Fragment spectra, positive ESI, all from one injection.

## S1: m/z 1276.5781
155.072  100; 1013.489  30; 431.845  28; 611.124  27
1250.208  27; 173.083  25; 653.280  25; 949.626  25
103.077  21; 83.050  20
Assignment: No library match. No confident formula. By mass alone: 103.077 C5H11O2+, 83.050 C5H7O+. Elutes at 6.3 min.

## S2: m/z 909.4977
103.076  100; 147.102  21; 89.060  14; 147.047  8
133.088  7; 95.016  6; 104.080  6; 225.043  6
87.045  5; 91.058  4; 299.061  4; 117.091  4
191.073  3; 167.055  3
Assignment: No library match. No confident formula. By mass alone: 89.060 C4H9O2+, 87.045 C4H7O2+. Elutes at 9.1 min.

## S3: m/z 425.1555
425.157  100 [precursor]; 89.060  13 [C4H9O2+]; 133.086  6; 149.060  4 [C9H9O2+]
155.072  4; 103.076  4 [C5H11O2+]; 409.315  2; 85.102  2 [C6H13+]
105.034  2 [C7H5O+]; 283.174  2; 87.045  2 [C4H7O2+]; 177.115  2
215.203  1; 303.124  1 [C17H19O5+]
Assignment: Tentatively 2-[2-[2-(2-benzoyloxyethoxy)ethoxy]ethoxy]ethyl benzoate, O=C(OCCOCCOCCOCCOC(=O)c1ccccc1)c1ccccc1 (C22H26O7, [M+Na]+). Another ion of the same compound would help confirm this. Elutes at 5.6 min.

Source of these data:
Organism or sample type: Homo sapiens
Mass spectrometer: Q Exactive
Preparation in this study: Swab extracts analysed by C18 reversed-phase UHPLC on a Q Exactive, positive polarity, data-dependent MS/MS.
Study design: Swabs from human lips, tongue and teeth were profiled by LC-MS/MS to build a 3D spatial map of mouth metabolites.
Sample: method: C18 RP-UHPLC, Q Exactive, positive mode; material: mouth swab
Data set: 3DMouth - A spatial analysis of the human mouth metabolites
